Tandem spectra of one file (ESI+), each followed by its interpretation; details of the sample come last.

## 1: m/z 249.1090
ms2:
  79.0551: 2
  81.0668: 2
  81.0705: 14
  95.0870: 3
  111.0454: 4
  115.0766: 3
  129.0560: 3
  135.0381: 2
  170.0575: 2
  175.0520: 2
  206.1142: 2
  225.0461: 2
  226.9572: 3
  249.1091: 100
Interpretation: Ion formula probably C12H18NaO4+. This scan alone may not settle the call. RT 329 s.
Structure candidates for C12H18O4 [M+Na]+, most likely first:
  CCCCOC(=O)C1=CC(=O)CC(C)(C)O1 18%
  none of these 82%
Fragment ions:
  m/z 79.0551 C6H7+
  m/z 81.0705 C6H9+
  m/z 95.0870 C7H11+
  m/z 111.0454 C6H7O2+
  m/z 115.0766 C6H11O2+
  m/z 129.0560 C6H9O3+
  m/z 249.1091 C12H18NaO4+ (precursor)

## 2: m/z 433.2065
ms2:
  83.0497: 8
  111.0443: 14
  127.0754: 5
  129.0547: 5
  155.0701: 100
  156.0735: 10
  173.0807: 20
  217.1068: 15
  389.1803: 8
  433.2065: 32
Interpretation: Tentatively 1,4,7,14,17,20-hexaoxacyclohexacosane-8,13,21,26-tetrone, O=C1CCCCC(=O)OCCOCCOC(=O)CCCCC(=O)OCCOCCO1 (C20H32O10, [M+H]+). Likely class: Carboxylic acids and derivatives. RT 330 s.
Structure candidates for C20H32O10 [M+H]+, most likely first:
  1,4,7,14,17,20-hexaoxacyclohexacosane-8,13,21,26-tetrone, O=C1CCCCC(=O)OCCOCCOC(=O)CCCCC(=O)OCCOCCO1 67%
  none of these 33%
Fragment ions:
  m/z 83.0497 C5H7O+
  m/z 111.0443 C6H7O2+
  m/z 127.0754 C7H11O2+
  m/z 129.0547 C6H9O3+
  m/z 155.0701 C8H11O3+
  m/z 173.0807 C8H13O4+
  m/z 217.1068 C10H17O5+
  m/z 389.1803 C18H29O9+
  m/z 433.2065 C20H33O10+ (precursor)

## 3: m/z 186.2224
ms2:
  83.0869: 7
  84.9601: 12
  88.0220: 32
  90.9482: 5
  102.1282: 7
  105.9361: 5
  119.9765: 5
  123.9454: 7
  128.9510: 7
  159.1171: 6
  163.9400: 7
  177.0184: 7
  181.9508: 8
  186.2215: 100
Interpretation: Small ions: 102.1282 C6H16N+. RT 330 s.

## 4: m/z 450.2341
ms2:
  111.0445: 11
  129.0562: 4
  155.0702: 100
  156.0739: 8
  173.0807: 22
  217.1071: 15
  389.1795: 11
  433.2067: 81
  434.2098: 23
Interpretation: [M+NH4]+ of C20H32O10, probably 1,4,7,14,17,20-hexaoxacyclohexacosane-8,13,21,26-tetrone, O=C1CCCCC(=O)OCCOCCOC(=O)CCCCC(=O)OCCOCCO1. Likely class: Carboxylic acids and derivatives. RT 332 s.
Structure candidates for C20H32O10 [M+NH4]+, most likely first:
  1,4,7,14,17,20-hexaoxacyclohexacosane-8,13,21,26-tetrone, O=C1CCCCC(=O)OCCOCCOC(=O)CCCCC(=O)OCCOCCO1 74%
  none of these 26%
Fragment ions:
  m/z 111.0445 C6H7O2+
  m/z 129.0562 C6H9O3+
  m/z 155.0702 C8H11O3+
  m/z 173.0807 C8H13O4+
  m/z 217.1071 C10H17O5+
  m/z 389.1795 C18H29O9+
  m/z 433.2067 C20H33O10+

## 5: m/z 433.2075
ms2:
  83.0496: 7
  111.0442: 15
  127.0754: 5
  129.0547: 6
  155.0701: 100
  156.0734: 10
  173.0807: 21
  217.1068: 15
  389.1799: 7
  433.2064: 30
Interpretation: Tentatively 1,4,7,14,17,20-hexaoxacyclohexacosane-8,13,21,26-tetrone, O=C1CCCCC(=O)OCCOCCOC(=O)CCCCC(=O)OCCOCCO1 (C20H32O10, [M+H]+). Likely class: Carboxylic acids and derivatives. RT 335 s.
Structure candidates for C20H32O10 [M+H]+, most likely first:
  1,4,7,14,17,20-hexaoxacyclohexacosane-8,13,21,26-tetrone, O=C1CCCCC(=O)OCCOCCOC(=O)CCCCC(=O)OCCOCCO1 67%
  none of these 33%
Fragment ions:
  m/z 83.0496 C5H7O+
  m/z 111.0442 C6H7O2+
  m/z 127.0754 C7H11O2+
  m/z 129.0547 C6H9O3+
  m/z 155.0701 C8H11O3+
  m/z 173.0807 C8H13O4+
  m/z 217.1068 C10H17O5+
  m/z 389.1799 C18H29O9+
  m/z 433.2064 C20H33O10+ (precursor)

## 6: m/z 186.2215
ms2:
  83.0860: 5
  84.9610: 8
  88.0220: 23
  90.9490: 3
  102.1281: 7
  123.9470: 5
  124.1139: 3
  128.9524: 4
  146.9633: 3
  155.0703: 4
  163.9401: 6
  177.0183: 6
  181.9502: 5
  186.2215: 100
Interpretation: Ion formula probably C12H28N+. Possibly formed in the source. RT 337 s.

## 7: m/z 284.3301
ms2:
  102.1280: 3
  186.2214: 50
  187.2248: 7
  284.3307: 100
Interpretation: Ion formula probably C19H42N+. RT 338 s.
Fragment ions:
  m/z 102.1280 C6H16N+
  m/z 186.2214 C12H28N+
  m/z 284.3307 C19H42N+ (precursor)

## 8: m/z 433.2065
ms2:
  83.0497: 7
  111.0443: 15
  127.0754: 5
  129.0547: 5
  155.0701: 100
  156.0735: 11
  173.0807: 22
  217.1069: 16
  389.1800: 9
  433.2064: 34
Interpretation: Tentatively 1,4,7,14,17,20-hexaoxacyclohexacosane-8,13,21,26-tetrone, O=C1CCCCC(=O)OCCOCCOC(=O)CCCCC(=O)OCCOCCO1 (C20H32O10, [M+H]+). Likely class: Carboxylic acids and derivatives. RT 340 s.
Structure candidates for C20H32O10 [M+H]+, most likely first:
  1,4,7,14,17,20-hexaoxacyclohexacosane-8,13,21,26-tetrone, O=C1CCCCC(=O)OCCOCCOC(=O)CCCCC(=O)OCCOCCO1 67%
  none of these 33%
Fragment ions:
  m/z 83.0497 C5H7O+
  m/z 111.0443 C6H7O2+
  m/z 127.0754 C7H11O2+
  m/z 129.0547 C6H9O3+
  m/z 155.0701 C8H11O3+
  m/z 173.0807 C8H13O4+
  m/z 217.1069 C10H17O5+
  m/z 389.1800 C18H29O9+
  m/z 433.2064 C20H33O10+ (precursor)

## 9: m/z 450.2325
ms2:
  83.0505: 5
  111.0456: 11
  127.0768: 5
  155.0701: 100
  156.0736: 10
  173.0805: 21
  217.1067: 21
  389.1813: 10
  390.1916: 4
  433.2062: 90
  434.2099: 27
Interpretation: [M+NH4]+ of C20H32O10, probably 1,4,7,14,17,20-hexaoxacyclohexacosane-8,13,21,26-tetrone, O=C1CCCCC(=O)OCCOCCOC(=O)CCCCC(=O)OCCOCCO1. Likely class: Carboxylic acids and derivatives. RT 342 s.
Structure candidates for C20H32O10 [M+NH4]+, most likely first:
  1,4,7,14,17,20-hexaoxacyclohexacosane-8,13,21,26-tetrone, O=C1CCCCC(=O)OCCOCCOC(=O)CCCCC(=O)OCCOCCO1 74%
  none of these 26%
Fragment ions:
  m/z 83.0505 C5H7O+
  m/z 111.0456 C6H7O2+
  m/z 127.0768 C7H11O2+
  m/z 155.0701 C8H11O3+
  m/z 173.0805 C8H13O4+
  m/z 217.1067 C10H17O5+
  m/z 389.1813 C18H29O9+
  m/z 433.2062 C20H33O10+

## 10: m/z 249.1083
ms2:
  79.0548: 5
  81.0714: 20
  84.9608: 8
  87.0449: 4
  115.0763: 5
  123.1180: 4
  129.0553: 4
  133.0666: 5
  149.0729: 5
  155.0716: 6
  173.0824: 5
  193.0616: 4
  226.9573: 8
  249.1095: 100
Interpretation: Ion formula probably C12H18NaO4+. This scan alone may not settle the call. RT 343 s.
Fragment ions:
  m/z 79.0548 C6H7+
  m/z 81.0714 C6H9+
  m/z 87.0449 C4H7O2+
  m/z 115.0763 C6H11O2+
  m/z 123.1180 C9H15+
  m/z 129.0553 C6H9O3+
  m/z 133.0666 C9H9O+
  m/z 155.0716 C8H11O3+
  m/z 173.0824 C8H13O4+
  m/z 249.1095 C12H18NaO4+ (precursor)

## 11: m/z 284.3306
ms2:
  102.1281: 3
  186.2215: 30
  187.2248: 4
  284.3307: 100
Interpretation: Ion formula probably C19H42N+. RT 343 s.
Fragment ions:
  m/z 102.1281 C6H16N+
  m/z 186.2215 C12H28N+
  m/z 284.3307 C19H42N+ (precursor)

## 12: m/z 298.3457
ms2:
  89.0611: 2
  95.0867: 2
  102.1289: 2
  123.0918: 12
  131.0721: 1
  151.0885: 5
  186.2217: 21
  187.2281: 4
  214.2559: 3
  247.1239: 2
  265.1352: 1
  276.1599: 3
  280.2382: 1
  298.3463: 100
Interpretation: Ion formula probably C20H44N+. This scan alone may not settle the call. RT 344 s.

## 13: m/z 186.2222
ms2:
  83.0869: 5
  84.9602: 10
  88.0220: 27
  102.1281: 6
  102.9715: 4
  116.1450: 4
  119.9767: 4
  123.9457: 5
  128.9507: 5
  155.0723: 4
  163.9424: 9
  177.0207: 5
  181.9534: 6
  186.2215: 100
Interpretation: Ion formula probably C12H28N+. Possibly formed in the source. RT 344 s.

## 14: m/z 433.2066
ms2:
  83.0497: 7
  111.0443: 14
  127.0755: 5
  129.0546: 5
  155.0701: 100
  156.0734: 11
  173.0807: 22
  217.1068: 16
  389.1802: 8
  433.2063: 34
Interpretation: Tentatively 1,4,7,14,17,20-hexaoxacyclohexacosane-8,13,21,26-tetrone, O=C1CCCCC(=O)OCCOCCOC(=O)CCCCC(=O)OCCOCCO1 (C20H32O10, [M+H]+). Likely class: Carboxylic acids and derivatives. RT 346 s.
Structure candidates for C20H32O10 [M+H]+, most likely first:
  1,4,7,14,17,20-hexaoxacyclohexacosane-8,13,21,26-tetrone, O=C1CCCCC(=O)OCCOCCOC(=O)CCCCC(=O)OCCOCCO1 67%
  none of these 33%
Fragment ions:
  m/z 83.0497 C5H7O+
  m/z 111.0443 C6H7O2+
  m/z 127.0755 C7H11O2+
  m/z 129.0546 C6H9O3+
  m/z 155.0701 C8H11O3+
  m/z 173.0807 C8H13O4+
  m/z 217.1068 C10H17O5+
  m/z 389.1802 C18H29O9+
  m/z 433.2063 C20H33O10+ (precursor)

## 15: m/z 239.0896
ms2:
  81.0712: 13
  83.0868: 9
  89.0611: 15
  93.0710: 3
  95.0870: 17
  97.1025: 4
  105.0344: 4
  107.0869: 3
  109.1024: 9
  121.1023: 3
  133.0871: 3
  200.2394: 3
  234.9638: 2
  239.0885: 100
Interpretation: Tentatively Lactone G (AA-DEG), O=C1CCCCC(=O)OCCOCCO1 (C10H16O5, [M+Na]+). This ion alone may not settle the call. RT 346 s.
Fragment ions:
  m/z 81.0712 C6H9+
  m/z 83.0868 C6H11+
  m/z 89.0611 C4H9O2+
  m/z 93.0710 C7H9+
  m/z 95.0870 C7H11+
  m/z 97.1025 C7H13+
  m/z 105.0344 C7H5O+
  m/z 107.0869 C8H11+
  m/z 109.1024 C8H13+
  m/z 121.1023 C9H13+
  m/z 133.0871 C6H13O3+
  m/z 239.0885 C10H16NaO5+ (precursor)

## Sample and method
Organism or sample type: Homo sapiens
Instrument: Q Exactive
Study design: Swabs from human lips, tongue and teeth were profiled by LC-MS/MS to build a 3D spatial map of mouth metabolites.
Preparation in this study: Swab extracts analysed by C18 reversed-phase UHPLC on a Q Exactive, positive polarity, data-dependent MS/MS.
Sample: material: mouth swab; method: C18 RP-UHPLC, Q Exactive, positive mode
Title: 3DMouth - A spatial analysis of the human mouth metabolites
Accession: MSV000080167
